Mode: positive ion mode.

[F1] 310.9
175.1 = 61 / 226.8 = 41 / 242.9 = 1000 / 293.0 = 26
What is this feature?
Likely inorganic or metal-containing ion. Estimated probability 0.65. Retention time: 10.6 min. Collision energy 35.

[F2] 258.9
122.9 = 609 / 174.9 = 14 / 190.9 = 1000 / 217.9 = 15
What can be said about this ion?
Likely inorganic or metal-containing ion. Estimated probability 0.65. Retention time: 10.6 min. Collision energy 35.

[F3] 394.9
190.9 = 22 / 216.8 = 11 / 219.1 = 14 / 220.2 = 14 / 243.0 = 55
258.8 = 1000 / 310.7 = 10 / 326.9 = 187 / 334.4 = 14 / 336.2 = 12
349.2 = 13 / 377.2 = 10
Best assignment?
Likely inorganic or metal-containing ion. Estimated probability 0.65. Retention time: 10.6 min. Collision energy 35.

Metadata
Listed for the study as a whole: food metagenome, blank sample
Acquired on: LTQ-FT (Thermo Fisher Scientific)
This injection: organism: food metagenome; food: Tofu
Title: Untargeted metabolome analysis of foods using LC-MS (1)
